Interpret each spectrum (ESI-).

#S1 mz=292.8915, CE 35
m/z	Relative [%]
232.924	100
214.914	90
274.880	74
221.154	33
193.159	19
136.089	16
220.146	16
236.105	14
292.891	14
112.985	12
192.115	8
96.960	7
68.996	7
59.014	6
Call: Neutral losses: H2O to 274.880. Small ions: 59.014 C2H3O2-. Formula: undetermined. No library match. Observed at 11.8 min.

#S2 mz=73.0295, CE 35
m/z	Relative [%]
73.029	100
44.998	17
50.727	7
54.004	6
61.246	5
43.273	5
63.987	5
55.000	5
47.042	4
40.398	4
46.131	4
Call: The ion is C3H5O2-. Observed at 11.8 min.

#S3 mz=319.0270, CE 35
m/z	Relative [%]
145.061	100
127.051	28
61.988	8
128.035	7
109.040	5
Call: Small ions: 109.040 C5H5N2O-. Formula candidates: C9H12N4O5PS- (97% of fragment height). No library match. Observed at 11.8 min.

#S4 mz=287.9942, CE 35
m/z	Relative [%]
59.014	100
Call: Small ions: 59.014 C2H3O2-. Formula candidates: C8H8N3O5P2- (100% of fragment height); C8H6N3O7S- (100% of fragment height). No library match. Observed at 11.8 min.

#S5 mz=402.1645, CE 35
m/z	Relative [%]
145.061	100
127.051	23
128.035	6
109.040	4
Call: Small ions: 145.061 C5H9N2O3-, 128.035 C5H6NO3-, 127.051 C5H7N2O2-. Formula candidates: C16H20N9O4- (94% of fragment height). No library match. Observed at 11.8 min.

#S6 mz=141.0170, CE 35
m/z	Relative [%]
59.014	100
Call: Likely salt cluster ion: C4H6O4Na-. A better scan would help confirm this. Observed at 11.8 min.

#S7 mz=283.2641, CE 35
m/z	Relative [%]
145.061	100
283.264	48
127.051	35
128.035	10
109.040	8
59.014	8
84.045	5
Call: Likely formula C18H36O2 ([M-H]-, ion C18H35O2-). Some main peaks are unassigned, so the spectrum may be mixed. Observed at 11.8 min.

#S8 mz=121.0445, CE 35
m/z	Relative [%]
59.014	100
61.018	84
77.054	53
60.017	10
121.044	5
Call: Neutral losses: CO2 to 77.054. Formula: undetermined. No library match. Observed at 11.9 min.

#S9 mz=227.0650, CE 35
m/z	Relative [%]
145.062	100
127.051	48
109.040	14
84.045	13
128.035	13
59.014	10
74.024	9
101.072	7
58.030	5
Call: Small ions: 145.062 C5H9N2O3-, 128.035 C5H6NO3-, 127.051 C5H7N2O2-, 101.072 C4H9N2O-, 84.045 C4H6NO-, 74.024 C2H4NO2-, 59.014 C2H3O2-. Formula: undetermined. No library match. Observed at 11.9 min.

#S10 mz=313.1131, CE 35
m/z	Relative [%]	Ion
145.061	100	C5H9N2O3-
127.051	32	C5H7N2O2-
128.035	8	C5H6NO3-
109.040	7	C5H5N2O-
61.988	4
Call: Tentative composition C12H17N4O6-. Observed at 11.9 min.

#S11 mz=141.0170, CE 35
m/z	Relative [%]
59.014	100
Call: Likely salt cluster ion: C4H6O4Na-. A better scan would help confirm this. Observed at 11.9 min.

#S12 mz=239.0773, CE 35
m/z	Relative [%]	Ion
59.014	100	C2H3O2-
179.056	18	C6H11O6-
87.009	17	C3H3O3-
161.045	5	C6H9O5-
99.009	4	C4H3O3-
Call: [M+CH3COO]- of C6H12O6; probably myo-Inositol, OC1C(O)C(O)C(O)C(O)C1O or a near isomer. Observed at 11.9 min.
Candidates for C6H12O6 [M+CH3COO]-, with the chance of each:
0.71 myo-Inositol, OC1C(O)C(O)C(O)C(O)C1O
0.29 other

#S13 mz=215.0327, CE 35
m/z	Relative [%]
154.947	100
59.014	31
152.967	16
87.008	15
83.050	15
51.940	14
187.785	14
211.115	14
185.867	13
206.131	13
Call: The ion is C6H12ClO6-. Another ion of the same compound would help confirm this. Some main peaks are unassigned, so the spectrum may be mixed. Observed at 11.9 min.

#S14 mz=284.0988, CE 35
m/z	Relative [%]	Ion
104.035	100	C3H6NO3-
74.024	29	C2H4NO2-
Call: Likely formula C9H19NO9 ([M-H]-, ion C9H18NO9-). Class: Carboxylic acids and derivatives. Observed at 11.9 min.
Candidates, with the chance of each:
0.16 NC(CO)C(=O)OC(O)C(O)C(O)C(O)C(O)CO as [M-H]- (in silico)
0.07 NC(CO)C(=O)OCC(O)C(O)C(O)CO as [M+HCOO]-
0.77 other

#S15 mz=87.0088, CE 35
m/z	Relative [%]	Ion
41.003	100	C2HO-
87.008	76	C3H3O3- precursor
41.998	28
43.019	17	C2H3O-
44.014	13
80.910	9
47.935	8
59.014	8	C2H3O2-
54.053	7
42.983	7
Call: The ion is C3H3O3-. A better scan would help confirm this. Observed at 12.0 min.

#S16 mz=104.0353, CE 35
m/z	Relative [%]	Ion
74.024	100	C2H4NO2-
104.035	15	C3H6NO3- precursor
Call: Tentatively SERINE, NC(CO)C(=O)O (C3H7NO3, [M-H]-). Class: Carboxylic acids and derivatives. Observed at 12.0 min.
Candidates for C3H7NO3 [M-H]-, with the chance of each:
0.66 SERINE, NC(CO)C(=O)O
0.34 other

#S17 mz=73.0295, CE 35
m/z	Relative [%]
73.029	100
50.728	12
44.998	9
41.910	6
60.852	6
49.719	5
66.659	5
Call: Likely formula C3H6O2 ([M-H]-, ion C3H5O2-). Observed at 12.0 min.

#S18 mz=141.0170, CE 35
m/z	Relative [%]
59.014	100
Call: Likely salt cluster ion: C4H6O4Na-. A better scan would help confirm this. Observed at 12.0 min.

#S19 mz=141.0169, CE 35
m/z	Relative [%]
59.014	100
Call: Likely salt cluster ion: C4H6O4Na-. A better scan would help confirm this. Observed at 12.1 min.

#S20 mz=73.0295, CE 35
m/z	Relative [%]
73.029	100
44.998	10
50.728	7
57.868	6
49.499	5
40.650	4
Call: The ion is C3H5O2-. A better scan would help confirm this. Observed at 12.1 min.

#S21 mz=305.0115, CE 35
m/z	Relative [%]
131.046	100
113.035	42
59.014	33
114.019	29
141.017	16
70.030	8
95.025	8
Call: Tentative composition C8H8F3O9-. Another ion of the same compound would help confirm this. Some main peaks are unassigned, so the spectrum may be mixed. Observed at 12.1 min.

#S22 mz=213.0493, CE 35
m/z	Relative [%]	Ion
131.046	100	C4H7N2O3-
113.035	82	C4H5N2O2-
41.998	66	CNO-
114.019	65	C4H4NO3-
70.030	47	C3H4NO-
68.995	34	CH2NaO2-
78.959	26
95.025	23	C4H3N2O-
72.009	21	C2H2NO2-
71.025	14	C2H3N2O-
112.985	13	C2H2NaO4-
58.030	9	C2H4NO-
75.009	6	C2H3O3-
59.014	6	C2H3O2-
Call: Tentatively Glutamine, NC(=O)CCC(N)C(=O)O (C5H10N2O3, [M-H+HCOONa]-). Another ion of the same compound would help confirm this. Observed at 12.1 min.

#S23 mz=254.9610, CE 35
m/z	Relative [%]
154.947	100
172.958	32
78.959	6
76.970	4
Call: Reads as inorganic or metal-containing ion. The spectrum may be mixed. Observed at 12.1 min.

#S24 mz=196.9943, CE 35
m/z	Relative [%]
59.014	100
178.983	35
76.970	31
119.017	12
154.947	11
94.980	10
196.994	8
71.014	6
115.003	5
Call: Neutral losses: H2O to 178.983, C3H6 to 154.947. Formula candidates: C5H9O4S2- (83% of fragment height). The first would be C5H10O4S2 as [M-H]-. Assuming C5H9O4S2-: main product ions: 178.983 C5H7O3S2-, 154.947 C2H3O4S2-, 119.017 C4H7O2S-, 115.003 C4H3O4-, 94.980 CH3O3S-, 76.970 CHO2S-, 71.014 C3H3O2-, 59.014 C2H3O2-. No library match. Observed at 12.1 min.

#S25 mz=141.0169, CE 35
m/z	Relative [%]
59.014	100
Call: Likely salt cluster ion: C4H6O4Na-. A better scan would help confirm this. Observed at 12.1 min.

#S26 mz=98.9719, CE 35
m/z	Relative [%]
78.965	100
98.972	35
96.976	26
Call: Reads as inorganic or metal-containing ion. Observed at 12.1 min.

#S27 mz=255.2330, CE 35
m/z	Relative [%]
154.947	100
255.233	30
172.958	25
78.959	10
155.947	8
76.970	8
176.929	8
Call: The ion is C16H31O2-. Some main peaks are unassigned, so the spectrum may be mixed. The spectrum may be mixed. Observed at 12.1 min.

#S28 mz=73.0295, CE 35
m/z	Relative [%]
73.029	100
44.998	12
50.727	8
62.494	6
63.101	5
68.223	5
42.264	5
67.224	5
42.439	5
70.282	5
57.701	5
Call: The ion is C3H5O2-. A better scan would help confirm this. Observed at 12.1 min.

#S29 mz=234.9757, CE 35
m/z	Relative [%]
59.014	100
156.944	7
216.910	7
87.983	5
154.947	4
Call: Small ions: 59.014 C2H3O2-. Formula candidates: C6H4ClN2O6- (48% of fragment height). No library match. Observed at 12.1 min.

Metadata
Species: Homo sapiens
Mass spectrometer: Thermo Orbitrap Fusion Lumos Tribrid
Preparation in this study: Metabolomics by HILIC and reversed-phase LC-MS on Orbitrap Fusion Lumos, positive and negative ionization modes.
Treatment: rapamycin (mTOR inhibitor)
Method: HILIC negative mode
Health: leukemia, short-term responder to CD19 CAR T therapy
Material: CAR-T cells
Study: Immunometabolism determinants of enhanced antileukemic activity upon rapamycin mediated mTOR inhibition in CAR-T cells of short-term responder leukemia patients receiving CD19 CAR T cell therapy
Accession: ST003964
